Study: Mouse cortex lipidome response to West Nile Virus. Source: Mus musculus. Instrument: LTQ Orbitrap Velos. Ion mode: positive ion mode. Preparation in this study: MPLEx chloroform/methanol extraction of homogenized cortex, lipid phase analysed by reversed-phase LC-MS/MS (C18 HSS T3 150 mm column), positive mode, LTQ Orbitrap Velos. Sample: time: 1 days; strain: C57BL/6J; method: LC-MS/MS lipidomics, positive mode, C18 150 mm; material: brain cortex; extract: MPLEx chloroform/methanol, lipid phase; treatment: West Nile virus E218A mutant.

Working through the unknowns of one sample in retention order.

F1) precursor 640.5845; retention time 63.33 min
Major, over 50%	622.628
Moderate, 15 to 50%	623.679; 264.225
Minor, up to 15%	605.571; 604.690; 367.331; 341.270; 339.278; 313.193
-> Tentative composition C39H78NO5+. A better scan would help confirm this. Some main peaks are unassigned, so the spectrum may be mixed.

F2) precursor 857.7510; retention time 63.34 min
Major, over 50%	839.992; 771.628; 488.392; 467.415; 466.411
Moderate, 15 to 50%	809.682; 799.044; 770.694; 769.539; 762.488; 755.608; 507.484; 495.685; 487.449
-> Tentative composition C50H101N2O8+. A better scan would help confirm this.

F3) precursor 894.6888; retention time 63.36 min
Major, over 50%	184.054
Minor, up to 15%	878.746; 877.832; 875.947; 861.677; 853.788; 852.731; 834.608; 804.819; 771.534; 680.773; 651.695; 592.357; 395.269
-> Tentative composition C52H97NO8P+. A better scan would help confirm this.

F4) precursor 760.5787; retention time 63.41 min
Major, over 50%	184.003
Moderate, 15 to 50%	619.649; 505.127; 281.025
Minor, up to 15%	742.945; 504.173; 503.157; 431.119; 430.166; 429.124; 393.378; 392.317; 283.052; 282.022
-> Tentative composition C42H83NO8P+. A better scan would help confirm this.

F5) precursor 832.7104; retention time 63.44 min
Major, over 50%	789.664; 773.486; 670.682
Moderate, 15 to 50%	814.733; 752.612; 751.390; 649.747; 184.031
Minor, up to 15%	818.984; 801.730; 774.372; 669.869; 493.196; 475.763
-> Tentative composition C48H96NO9+. The selected precursor is its M+2 isotope peak.

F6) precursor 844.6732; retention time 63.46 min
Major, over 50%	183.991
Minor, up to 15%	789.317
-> Tentative composition C48H95NO8P+. A better scan would help confirm this.

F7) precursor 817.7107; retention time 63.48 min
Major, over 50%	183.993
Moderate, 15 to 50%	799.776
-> Tentative composition C47H98N2O6P+. A better scan would help confirm this.

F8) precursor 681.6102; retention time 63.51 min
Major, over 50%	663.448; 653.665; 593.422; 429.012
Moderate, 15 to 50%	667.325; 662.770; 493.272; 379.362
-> Tentative composition C41H81N2O5+. A better scan would help confirm this.

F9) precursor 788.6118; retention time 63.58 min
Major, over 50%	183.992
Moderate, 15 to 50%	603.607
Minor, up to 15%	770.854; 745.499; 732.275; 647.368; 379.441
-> Tentative composition C44H87NO8P+. Likely class: Glycerophospholipids.

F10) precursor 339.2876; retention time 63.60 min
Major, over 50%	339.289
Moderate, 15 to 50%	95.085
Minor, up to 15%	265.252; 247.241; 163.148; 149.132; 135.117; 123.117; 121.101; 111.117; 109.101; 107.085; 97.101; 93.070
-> Main product ions: 135.117 C10H15+, 121.101 C9H13+, 109.101 C8H13+, 95.085 C7H11+. C21H39O3+; most likely C21H40O4 as [M+H-H2O]+. No structure assigned.

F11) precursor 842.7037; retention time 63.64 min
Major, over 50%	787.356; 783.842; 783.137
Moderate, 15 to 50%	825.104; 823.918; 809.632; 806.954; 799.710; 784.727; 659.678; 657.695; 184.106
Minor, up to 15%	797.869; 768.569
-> Tentative composition C49H96NO9+. This ion alone may not settle the call.

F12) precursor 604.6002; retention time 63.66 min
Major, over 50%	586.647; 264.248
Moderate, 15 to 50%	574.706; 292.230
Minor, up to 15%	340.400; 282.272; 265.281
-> Tentative composition C40H78NO2+. Some main peaks are unassigned, so the spectrum may be mixed.

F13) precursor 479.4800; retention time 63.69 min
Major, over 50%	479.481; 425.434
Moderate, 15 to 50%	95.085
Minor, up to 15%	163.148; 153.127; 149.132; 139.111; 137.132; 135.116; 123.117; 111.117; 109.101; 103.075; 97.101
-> Peaks explained: 425.434 C28H57O2+, 97.101 C7H13+, 95.085 C7H11+. Tentative composition C32H63O2+.

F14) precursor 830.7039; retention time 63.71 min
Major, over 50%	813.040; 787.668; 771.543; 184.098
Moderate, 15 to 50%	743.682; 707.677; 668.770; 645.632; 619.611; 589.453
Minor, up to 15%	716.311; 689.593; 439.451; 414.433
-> Tentative composition C48H96NO9+. A better scan would help confirm this.

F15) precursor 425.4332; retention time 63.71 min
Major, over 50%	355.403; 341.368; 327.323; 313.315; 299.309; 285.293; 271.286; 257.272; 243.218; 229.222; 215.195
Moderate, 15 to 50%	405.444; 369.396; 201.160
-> Tentative composition C28H57O2+. Some main peaks are unassigned, so the spectrum may be mixed.
